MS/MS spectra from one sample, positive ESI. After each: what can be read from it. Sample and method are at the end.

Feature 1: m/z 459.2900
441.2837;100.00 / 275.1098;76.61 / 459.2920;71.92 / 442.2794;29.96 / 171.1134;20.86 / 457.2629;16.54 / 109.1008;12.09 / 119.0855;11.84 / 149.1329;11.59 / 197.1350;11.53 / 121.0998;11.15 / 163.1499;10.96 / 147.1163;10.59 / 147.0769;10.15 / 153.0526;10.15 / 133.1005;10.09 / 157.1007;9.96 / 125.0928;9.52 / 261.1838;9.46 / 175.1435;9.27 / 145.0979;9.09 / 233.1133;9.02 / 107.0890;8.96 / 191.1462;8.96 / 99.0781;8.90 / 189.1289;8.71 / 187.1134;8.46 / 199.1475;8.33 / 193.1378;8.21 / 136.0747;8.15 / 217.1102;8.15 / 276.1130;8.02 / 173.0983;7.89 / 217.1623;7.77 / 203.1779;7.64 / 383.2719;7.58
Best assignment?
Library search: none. Formula: undetermined. By mass alone: 157.1007 C12H13+, 149.1329 C11H17+, 147.1163 C11H15+, 133.1005 C10H13+, 119.0855 C9H11+, 109.1008 C8H13+. RT 298 s.

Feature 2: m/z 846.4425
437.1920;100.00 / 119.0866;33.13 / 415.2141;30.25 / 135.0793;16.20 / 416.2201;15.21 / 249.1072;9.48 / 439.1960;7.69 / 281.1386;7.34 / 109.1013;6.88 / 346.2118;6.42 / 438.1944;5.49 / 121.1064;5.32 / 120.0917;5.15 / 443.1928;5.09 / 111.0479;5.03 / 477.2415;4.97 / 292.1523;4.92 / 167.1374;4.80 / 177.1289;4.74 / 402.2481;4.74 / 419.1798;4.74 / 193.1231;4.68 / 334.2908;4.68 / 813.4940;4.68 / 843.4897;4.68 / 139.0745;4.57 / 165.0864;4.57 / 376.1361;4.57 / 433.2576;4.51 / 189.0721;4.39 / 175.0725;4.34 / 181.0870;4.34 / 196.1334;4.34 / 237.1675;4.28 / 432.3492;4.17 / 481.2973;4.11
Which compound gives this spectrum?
Ion formula probably C48H64NO12+. This ion alone may not settle the call. RT 324 s.

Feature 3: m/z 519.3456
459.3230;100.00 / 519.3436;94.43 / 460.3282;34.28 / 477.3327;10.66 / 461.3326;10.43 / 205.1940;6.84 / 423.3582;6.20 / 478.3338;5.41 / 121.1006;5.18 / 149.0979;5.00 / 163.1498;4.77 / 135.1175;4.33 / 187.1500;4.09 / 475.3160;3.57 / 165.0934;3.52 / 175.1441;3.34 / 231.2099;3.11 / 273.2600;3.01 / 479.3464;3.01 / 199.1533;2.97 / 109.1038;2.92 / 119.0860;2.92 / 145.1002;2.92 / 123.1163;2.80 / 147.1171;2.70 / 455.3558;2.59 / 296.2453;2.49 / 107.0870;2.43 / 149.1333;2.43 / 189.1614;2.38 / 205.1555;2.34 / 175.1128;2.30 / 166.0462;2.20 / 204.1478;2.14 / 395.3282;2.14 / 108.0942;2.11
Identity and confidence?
Ion formula probably C32H48NaO4+. This ion alone may not settle the call. (p = 0.88). RT 482 s.
Peak formulas, by exact mass: 519.3436 C32H48NaO4+ (precursor); 477.3327 C30H46NaO3+ (C2H2O lost); 459.3230 C30H44NaO2+ (C2H4O2 lost); 205.1940 C15H25+; 135.1175 C10H15+; 121.1006 C9H13+

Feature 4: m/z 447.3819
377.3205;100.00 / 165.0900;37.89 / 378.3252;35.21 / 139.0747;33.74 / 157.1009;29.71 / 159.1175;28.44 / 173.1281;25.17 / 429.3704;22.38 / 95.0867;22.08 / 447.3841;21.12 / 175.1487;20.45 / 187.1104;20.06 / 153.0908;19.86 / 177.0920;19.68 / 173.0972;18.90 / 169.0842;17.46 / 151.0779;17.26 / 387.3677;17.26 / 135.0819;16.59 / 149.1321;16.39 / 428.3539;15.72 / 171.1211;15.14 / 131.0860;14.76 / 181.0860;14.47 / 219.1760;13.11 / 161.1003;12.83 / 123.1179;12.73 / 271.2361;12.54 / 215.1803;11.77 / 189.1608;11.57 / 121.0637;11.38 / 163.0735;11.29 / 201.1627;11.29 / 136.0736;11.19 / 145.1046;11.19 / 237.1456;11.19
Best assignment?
Ion formula probably C29H51O3+. RT 487 s.

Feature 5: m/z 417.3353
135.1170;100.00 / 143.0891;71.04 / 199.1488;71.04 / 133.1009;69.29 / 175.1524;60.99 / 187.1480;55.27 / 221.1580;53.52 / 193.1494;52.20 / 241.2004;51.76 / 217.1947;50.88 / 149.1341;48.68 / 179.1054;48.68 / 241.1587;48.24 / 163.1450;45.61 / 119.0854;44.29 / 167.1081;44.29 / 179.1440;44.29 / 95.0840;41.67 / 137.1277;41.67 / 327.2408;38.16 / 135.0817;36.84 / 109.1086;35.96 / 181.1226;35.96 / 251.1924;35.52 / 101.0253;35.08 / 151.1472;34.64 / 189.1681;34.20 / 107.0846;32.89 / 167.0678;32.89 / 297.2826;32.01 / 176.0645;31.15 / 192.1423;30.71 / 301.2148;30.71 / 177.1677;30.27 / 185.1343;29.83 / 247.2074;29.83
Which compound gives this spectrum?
Ion formula C27H45O3+; adduct and structure open. Much of the strong signal is not assigned to this ion. RT 397 s.

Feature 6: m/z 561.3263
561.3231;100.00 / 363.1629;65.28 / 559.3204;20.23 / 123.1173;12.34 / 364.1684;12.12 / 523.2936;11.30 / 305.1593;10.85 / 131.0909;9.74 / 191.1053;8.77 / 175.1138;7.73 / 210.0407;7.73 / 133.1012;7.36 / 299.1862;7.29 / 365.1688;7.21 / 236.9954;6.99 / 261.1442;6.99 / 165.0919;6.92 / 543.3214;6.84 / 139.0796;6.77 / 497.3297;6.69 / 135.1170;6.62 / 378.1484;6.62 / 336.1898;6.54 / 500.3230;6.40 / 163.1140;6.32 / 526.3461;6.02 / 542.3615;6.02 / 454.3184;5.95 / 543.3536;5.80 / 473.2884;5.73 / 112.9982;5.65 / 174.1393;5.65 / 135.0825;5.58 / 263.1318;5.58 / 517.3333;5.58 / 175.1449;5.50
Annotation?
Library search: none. Formula: undetermined. By mass alone: 135.1170 C10H15+, 133.1012 C10H13+, 123.1173 C9H15+. RT 310 s.

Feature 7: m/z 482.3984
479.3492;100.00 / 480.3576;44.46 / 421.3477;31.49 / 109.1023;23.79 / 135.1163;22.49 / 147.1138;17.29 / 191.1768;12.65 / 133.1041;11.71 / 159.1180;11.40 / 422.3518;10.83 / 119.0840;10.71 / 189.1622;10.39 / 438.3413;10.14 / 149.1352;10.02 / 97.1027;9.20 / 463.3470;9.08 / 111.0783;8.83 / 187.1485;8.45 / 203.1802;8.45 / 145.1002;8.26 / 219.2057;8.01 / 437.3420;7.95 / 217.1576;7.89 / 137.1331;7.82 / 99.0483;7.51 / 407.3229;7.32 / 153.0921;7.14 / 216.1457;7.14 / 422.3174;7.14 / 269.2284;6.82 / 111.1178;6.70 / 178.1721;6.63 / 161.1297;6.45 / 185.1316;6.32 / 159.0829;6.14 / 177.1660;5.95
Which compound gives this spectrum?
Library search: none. Formula: undetermined. By mass alone: 145.1002 C11H13+, 137.1331 C10H17+, 135.1163 C10H15+. RT 497 s.

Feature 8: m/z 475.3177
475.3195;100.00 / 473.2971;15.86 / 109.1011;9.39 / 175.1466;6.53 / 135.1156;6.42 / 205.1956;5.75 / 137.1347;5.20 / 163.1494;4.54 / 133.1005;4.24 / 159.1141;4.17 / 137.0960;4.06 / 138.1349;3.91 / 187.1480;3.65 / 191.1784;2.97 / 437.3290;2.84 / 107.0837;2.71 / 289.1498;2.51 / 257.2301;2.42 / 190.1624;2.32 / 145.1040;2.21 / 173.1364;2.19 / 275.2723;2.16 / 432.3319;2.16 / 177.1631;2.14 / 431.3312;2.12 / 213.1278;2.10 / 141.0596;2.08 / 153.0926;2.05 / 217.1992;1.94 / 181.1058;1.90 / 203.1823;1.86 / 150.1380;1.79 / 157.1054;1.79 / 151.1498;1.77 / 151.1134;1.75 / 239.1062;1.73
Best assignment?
Ion formula C30H44NaO3+; adduct and structure open. This ion alone may not settle the call. RT 462 s.

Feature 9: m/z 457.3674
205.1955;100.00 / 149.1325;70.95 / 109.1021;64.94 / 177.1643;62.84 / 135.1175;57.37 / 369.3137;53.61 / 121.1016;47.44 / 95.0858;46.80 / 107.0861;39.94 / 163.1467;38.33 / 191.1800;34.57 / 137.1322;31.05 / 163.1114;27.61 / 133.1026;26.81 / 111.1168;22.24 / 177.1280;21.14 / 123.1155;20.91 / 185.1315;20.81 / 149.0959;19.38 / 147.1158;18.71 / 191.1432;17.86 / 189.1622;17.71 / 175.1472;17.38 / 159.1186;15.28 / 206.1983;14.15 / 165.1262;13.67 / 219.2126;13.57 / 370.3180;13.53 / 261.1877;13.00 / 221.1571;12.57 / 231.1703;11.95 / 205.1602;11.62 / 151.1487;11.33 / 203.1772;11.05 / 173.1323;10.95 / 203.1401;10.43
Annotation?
C30H49O3+; most likely C30H48O3 as [M+H]+. No structure assigned. (p = 0.87). RT 511 s.
Peak formulas, by exact mass: 369.3137 C26H41O+ (C4H8O2 lost); 205.1955 C15H25+; 191.1800 C14H23+; 191.1432 C13H19O+; 185.1315 C14H17+; 177.1643 C13H21+; 177.1280 C12H17O+; 175.1472 C13H19+; 173.1323 C13H17+; 163.1114 C11H15O+; 151.1487 C11H19+; 149.1325 C11H17+; 149.0959 C10H13O+; 147.1158 C11H15+; 137.1322 C10H17+; 135.1175 C10H15+; 121.1016 C9H13+; 111.1168 C8H15+; 107.0861 C8H11+; 95.0858 C7H11+

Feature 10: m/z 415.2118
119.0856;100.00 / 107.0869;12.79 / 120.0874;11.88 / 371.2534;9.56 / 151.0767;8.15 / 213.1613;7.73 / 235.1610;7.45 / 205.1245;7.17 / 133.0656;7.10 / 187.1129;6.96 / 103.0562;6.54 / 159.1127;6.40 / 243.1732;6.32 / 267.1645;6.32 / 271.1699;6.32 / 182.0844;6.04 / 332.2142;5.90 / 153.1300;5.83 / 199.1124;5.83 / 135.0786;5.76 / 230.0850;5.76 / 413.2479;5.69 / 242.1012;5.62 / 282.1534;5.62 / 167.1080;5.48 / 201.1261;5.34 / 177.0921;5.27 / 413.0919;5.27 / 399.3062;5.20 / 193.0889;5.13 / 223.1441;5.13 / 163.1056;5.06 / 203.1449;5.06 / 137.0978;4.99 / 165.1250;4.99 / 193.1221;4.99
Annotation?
C24H31O6+; most likely C24H30O6 as [M+H]+. No structure assigned. (p = 0.79). RT 325 s.
Peak formulas, by exact mass: 271.1699 C18H23O2+; 243.1732 C17H23O+; 199.1124 C14H15O+; 193.1221 C12H17O2+; 133.0656 C9H9O+; 119.0856 C9H11+

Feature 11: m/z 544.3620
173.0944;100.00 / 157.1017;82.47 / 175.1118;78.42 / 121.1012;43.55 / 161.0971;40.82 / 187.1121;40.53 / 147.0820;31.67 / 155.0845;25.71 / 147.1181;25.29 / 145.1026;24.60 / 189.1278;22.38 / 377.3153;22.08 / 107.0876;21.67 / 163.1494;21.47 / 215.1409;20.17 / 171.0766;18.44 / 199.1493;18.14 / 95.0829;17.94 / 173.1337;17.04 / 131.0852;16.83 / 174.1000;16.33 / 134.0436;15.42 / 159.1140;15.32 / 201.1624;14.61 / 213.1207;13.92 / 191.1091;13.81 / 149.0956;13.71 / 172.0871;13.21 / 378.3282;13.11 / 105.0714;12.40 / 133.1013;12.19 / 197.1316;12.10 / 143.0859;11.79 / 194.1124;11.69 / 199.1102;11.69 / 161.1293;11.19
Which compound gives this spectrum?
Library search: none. Formula: undetermined. By mass alone: 157.1017 C12H13+, 143.0859 C11H11+, 133.1013 C10H13+, 131.0852 C10H11+, 121.1012 C9H13+. RT 403 s.

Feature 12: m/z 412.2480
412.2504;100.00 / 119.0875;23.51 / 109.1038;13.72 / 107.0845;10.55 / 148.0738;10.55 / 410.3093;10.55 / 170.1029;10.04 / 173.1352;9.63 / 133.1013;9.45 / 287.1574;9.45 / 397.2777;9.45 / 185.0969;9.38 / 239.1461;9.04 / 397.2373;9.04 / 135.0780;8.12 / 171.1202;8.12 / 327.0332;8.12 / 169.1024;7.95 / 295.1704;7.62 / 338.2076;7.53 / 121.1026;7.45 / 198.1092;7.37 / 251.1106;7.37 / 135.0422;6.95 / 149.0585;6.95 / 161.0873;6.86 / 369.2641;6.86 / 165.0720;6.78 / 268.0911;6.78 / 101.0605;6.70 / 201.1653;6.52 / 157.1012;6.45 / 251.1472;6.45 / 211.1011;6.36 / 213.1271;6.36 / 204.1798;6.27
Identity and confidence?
Ion formula probably C25H34NO4+. RT 279 s.

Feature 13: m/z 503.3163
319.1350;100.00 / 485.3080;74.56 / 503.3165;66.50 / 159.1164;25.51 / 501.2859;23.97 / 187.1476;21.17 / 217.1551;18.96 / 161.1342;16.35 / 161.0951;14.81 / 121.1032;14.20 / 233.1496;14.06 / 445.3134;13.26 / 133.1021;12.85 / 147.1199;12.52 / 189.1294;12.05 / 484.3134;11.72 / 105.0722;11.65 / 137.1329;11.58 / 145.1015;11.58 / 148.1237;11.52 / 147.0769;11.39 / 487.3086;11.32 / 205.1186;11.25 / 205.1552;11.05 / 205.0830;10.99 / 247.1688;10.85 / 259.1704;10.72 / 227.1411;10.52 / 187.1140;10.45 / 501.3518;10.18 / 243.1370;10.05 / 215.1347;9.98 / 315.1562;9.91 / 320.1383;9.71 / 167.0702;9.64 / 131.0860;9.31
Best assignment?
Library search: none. Formula: undetermined. By mass alone: 159.1164 C12H15+, 145.1015 C11H13+, 137.1329 C10H17+, 131.0860 C10H11+. RT 299 s.

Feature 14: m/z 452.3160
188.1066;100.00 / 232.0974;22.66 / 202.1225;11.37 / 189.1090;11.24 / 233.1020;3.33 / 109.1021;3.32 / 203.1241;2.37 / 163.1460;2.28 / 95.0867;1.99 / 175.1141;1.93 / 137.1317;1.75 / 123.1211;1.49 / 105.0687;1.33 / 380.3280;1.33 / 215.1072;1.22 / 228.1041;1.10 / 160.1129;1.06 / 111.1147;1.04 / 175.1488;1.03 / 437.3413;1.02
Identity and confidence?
Ion formula probably C29H42NO3+. (p = 0.73). RT 363 s.
Peak formulas, by exact mass: 232.0974 C13H14NO3+; 202.1225 C13H16NO+; 188.1066 C12H14NO+

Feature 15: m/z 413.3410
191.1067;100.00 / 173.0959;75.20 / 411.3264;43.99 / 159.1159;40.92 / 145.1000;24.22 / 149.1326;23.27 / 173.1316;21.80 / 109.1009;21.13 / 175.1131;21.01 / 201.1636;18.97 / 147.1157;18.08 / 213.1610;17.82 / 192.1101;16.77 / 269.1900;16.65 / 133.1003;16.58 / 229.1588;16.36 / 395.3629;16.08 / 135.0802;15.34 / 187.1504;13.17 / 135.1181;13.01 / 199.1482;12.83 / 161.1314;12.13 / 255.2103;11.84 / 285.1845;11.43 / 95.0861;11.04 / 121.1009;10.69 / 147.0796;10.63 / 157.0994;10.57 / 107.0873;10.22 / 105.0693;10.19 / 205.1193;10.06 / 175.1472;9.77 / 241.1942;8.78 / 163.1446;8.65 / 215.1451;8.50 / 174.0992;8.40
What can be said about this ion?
C28H45O2+; most likely C28H44O2 as [M+H]+. No structure assigned. (p = 0.72). RT 479 s.
Peak formulas, by exact mass: 285.1845 C19H25O2+; 269.1900 C19H25O+; 255.2103 C19H27+; 241.1942 C18H25+; 229.1588 C16H21O+; 201.1636 C15H21+; 199.1482 C15H19+; 191.1067 C12H15O2+; 175.1472 C13H19+; 173.1316 C13H17+; 173.0959 C12H13O+; 161.1314 C12H17+; 159.1159 C12H15+; 149.1326 C11H17+; 147.1157 C11H15+; 147.0796 C10H11O+; 135.0802 C9H11O+; 133.1003 C10H13+; 121.1009 C9H13+; 109.1009 C8H13+; 105.0693 C8H9+; 95.0861 C7H11+
Candidates for C28H44O2 [M+H]+, with the chance of each: CC(C)C(C)CCC(C)C1CCC2C3=C(CCC21C)C1(C)CCC(O)CC1=CC3=O (in silico) (0.10); not listed (0.90)

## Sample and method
Source: Atta texana
Instrument: maXis
Study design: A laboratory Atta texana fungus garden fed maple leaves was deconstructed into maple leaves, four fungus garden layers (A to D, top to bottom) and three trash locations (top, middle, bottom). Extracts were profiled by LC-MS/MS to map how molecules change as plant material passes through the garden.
Sample: setting: trash location TB; extract: dichloromethane-methanol (2:1); method: C18 reversed phase LC, maXis Q-TOF, ESI positive; material: ant trash material
Title: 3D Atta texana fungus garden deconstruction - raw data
Tags: Atta texana, Fungus-growing Atta texana
Accession: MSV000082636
